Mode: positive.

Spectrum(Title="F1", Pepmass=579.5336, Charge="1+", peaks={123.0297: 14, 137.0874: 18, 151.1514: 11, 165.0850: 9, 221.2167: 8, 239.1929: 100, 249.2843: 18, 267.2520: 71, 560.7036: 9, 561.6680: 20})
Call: The ion is C37H71O4+. A better scan would help confirm this. Eluted at 63.3 min.

Spectrum(Title="F2", Pepmass=548.5027, Charge="1+", peaks={107.0490: (100, "C7H7O+"), 149.0598: (74, "C9H9O2+"), 163.1118: (11, "C11H15O+"), 167.0702: (11, "C9H11O3+")})
Call: Likely Irganox 1076, CCCCCCCCCCCCCCCCCCOC(=O)CCc1cc(C(C)(C)C)c(O)c(C(C)(C)C)c1 or a close isomer (C35H62O3, [M+NH4]+). Likely class: Fatty Acyls. Estimated probability 0.81. Eluted at 62.1 min.
Structure candidates for C35H62O3 [M+NH4]+, most likely first: 81% Irganox 1076, CCCCCCCCCCCCCCCCCCOC(=O)CCc1cc(C(C)(C)C)c(O)c(C(C)(C)C)c1 | 19% other

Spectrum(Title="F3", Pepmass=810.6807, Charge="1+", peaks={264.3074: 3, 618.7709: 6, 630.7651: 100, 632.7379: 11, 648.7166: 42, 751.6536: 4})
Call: The ion is C48H92NO8+. A better scan would help confirm this. Some main peaks are unassigned, so the spectrum may be mixed. Eluted at 62.6 min.

Spectrum(Title="F4", Pepmass=836.6961, Charge="1+", peaks={184.0734: 4, 252.2686: 3, 264.2686: (18, "C18H34N+"), 280.2999: (20, "C19H38N+"), 292.3000: (100, "C20H38N+"), 310.3104: (9, "C20H40NO+")})
Call: A weak lead: HexCer 44:3;O2, C50H93NO8, [M+H]+. Estimated probability 0.65. Eluted at 62.6 min.

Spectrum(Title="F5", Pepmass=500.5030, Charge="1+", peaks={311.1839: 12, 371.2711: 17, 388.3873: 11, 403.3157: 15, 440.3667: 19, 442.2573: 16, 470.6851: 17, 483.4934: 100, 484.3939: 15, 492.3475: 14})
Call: Ion formula probably C31H66NO3+. A better scan would help confirm this. Some main peaks are unassigned, so the spectrum may be mixed. Eluted at 62.7 min.

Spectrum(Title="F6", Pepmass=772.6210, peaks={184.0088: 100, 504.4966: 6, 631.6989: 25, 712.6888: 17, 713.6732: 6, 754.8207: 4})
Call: Ion formula probably C44H87NO7P+. A better scan would help confirm this. Eluted at 63.0 min.

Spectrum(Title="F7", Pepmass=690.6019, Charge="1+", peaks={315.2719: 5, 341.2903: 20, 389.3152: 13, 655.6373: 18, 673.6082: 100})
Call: The ion is C43H80NO5+. A better scan would help confirm this. Some main peaks are unassigned, so the spectrum may be mixed. Eluted at 63.3 min.

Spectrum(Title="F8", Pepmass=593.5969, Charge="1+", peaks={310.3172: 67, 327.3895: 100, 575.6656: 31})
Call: Ion formula probably C38H77N2O2+. Some main peaks are unassigned, so the spectrum may be mixed. Eluted at 62.7 min.

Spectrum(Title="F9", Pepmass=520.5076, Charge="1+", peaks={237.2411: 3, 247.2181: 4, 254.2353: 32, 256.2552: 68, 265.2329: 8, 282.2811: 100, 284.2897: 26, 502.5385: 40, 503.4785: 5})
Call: Ion formula probably C34H66NO2+. Some main peaks are unassigned, so the spectrum may be mixed. Eluted at 62.6 min.

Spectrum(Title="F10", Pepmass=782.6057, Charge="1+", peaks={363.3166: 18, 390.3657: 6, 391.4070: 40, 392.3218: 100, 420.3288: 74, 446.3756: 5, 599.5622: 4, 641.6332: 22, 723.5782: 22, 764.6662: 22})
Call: Ion formula probably C45H85NO7P+. Eluted at 62.1 min.

Spectrum(Title="F11", Pepmass=796.6193, Charge="1+", peaks={120.9661: 4, 146.9819: (68, "C2H5NaO4P+"), 164.0083: (6, "C2H8NNaO4P+"), 184.0735: 62, 591.5712: 54, 613.5538: 30, 633.5815: 6, 655.5629: 6, 737.5461: (100, "C41H79NaO7P+ loss of C3H9N"), 796.6185: (9, "C44H88NNaO7P+ precursor")})
Call: Ion formula probably C44H88NNaO7P+. Estimated probability 0.80. Eluted at 62.1 min.

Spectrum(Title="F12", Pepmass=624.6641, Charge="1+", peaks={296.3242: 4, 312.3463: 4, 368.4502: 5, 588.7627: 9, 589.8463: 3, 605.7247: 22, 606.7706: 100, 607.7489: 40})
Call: Likely inorganic or metal-containing ion. Estimated probability 0.80. Eluted at 62.9 min.

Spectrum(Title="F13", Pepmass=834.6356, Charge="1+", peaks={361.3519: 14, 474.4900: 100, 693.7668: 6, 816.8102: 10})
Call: Ion formula probably C49H89NO7P+. Eluted at 63.3 min.

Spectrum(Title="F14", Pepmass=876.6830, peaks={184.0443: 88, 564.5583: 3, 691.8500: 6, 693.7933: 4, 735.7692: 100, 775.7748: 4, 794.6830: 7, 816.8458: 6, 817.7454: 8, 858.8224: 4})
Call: Ion formula probably C52H95NO7P+. A better scan would help confirm this. Eluted at 62.5 min.

Spectrum(Title="F15", Pepmass=475.4148, Charge="1+", peaks={95.0850: (32, "C7H11+"), 109.1007: (34, "C8H13+"), 111.1166: (23, "C8H15+"), 121.1010: (34, "C9H13+"), 123.1166: (40, "C9H15+"), 135.1172: (20, "C10H15+"), 137.1323: (18, "C10H17+"), 149.0235: 29, 376.3935: 43, 377.3969: 100})
Call: Ion formula probably C31H55O3+. A better scan would help confirm this. Estimated probability 0.82. Eluted at 62.2 min.

Spectrum(Title="F16", Pepmass=830.6977, Charge="1+", peaks={183.9692: 11, 442.3558: 5, 509.1653: 4, 631.6970: 9, 645.7198: 8, 650.7123: 5, 689.7518: 13, 707.6780: 8, 787.6591: (100, "C46H92O7P+ loss of C2H5N"), 812.7371: 37})
Call: The ion is C48H97NO7P+. Likely class: Glycerophospholipids. A better scan would help confirm this. Estimated probability 0.91. Eluted at 62.7 min.

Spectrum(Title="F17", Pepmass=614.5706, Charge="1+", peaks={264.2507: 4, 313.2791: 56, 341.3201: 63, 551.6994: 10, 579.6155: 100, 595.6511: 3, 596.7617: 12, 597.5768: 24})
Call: Ion formula probably C37H76NO5+. A better scan would help confirm this. Some main peaks are unassigned, so the spectrum may be mixed. Eluted at 63.3 min.

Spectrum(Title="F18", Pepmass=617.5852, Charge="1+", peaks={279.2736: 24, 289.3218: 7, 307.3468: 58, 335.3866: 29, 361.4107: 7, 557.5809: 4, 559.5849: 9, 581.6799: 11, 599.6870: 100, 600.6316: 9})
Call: Ion formula probably C41H77O3+. A better scan would help confirm this. Some main peaks are unassigned, so the spectrum may be mixed. Eluted at 63.1 min.

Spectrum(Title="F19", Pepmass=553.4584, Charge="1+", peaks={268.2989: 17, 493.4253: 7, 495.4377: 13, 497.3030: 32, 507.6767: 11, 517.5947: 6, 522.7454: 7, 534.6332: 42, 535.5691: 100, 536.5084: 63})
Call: The ion is C35H62NaO3+. Another ion of the same compound would help confirm this. Eluted at 62.3 min.

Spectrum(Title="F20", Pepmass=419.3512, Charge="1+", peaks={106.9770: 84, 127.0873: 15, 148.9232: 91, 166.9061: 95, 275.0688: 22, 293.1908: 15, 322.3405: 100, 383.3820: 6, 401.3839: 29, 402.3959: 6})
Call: The ion is C27H47O3+. A better scan would help confirm this. Some main peaks are unassigned, so the spectrum may be mixed. Eluted at 62.3 min.

Spectrum(Title="F21", Pepmass=837.6794, Charge="1+", peaks={146.9819: (21, "C2H5NaO4P+"), 632.6352: (6, "C42H82NO2+"), 654.6158: 100, 778.6083: (58, "C44H86NNaO6P+ loss of C3H9N"), 837.6816: (7, "C47H95N2NaO6P+ precursor")})
Call: Likely the lipid SM 42:1;O2 (C47H95N2O6P, [M+Na]+). Estimated probability 0.83. Eluted at 62.0 min.

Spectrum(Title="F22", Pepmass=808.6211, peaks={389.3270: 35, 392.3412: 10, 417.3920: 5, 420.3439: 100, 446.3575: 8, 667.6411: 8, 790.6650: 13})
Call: Ion formula probably C47H87NO7P+. A better scan would help confirm this. Eluted at 62.8 min.

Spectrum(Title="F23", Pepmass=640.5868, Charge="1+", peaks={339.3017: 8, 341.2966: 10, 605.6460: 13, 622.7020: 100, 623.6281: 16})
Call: Ion formula probably C39H78NO5+. A better scan would help confirm this. Some main peaks are unassigned, so the spectrum may be mixed. Eluted at 63.4 min.

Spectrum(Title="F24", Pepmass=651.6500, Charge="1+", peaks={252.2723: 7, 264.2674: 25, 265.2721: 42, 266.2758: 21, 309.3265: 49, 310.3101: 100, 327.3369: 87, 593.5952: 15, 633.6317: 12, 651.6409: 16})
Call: Likely inorganic or metal-containing ion. A better scan would help confirm this. Estimated probability 0.78. Eluted at 62.7 min.

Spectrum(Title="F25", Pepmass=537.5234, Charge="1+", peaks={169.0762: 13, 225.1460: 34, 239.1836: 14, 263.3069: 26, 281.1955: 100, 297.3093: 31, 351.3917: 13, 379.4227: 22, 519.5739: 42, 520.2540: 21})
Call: Ion formula probably C35H69O3+. Another ion of the same compound would help confirm this. Some main peaks are unassigned, so the spectrum may be mixed. Eluted at 63.4 min.

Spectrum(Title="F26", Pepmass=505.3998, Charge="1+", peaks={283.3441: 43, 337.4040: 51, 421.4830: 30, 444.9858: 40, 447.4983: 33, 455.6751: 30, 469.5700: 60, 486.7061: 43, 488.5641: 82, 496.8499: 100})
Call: Ion formula probably C30H53N2O4+. A better scan would help confirm this. Eluted at 62.4 min.

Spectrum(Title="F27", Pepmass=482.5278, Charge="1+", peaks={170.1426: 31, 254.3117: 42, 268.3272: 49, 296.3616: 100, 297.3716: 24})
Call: Ion formula probably C32H68NO+. A better scan would help confirm this. Eluted at 62.4 min.

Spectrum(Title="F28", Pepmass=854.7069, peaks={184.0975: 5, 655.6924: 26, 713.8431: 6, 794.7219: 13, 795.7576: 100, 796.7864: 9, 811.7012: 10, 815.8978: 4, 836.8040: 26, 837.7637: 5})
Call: Ion formula probably C50H96NO9+. Another ion of the same compound would help confirm this. Eluted at 62.7 min.

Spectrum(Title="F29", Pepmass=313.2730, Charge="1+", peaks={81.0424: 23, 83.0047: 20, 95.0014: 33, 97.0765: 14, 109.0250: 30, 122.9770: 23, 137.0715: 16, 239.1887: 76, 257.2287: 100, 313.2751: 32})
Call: Ion formula probably C19H37O3+. A better scan would help confirm this. Some main peaks are unassigned, so the spectrum may be mixed. Eluted at 63.4 min.

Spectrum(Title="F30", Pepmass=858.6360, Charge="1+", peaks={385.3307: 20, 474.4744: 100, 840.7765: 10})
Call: The ion is C51H89NO7P+. A better scan would help confirm this. Eluted at 62.9 min.

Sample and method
Organism or sample type: Homo sapiens
MS platform: LTQ Orbitrap Velos
Preparation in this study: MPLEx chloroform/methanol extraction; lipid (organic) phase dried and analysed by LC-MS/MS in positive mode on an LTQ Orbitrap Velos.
Material: Calu-3 2B4 cells
Treatment: MERS-CoV delta35 mutant infection
Time: 12 hours
Method: lipidomics, positive mode
Project: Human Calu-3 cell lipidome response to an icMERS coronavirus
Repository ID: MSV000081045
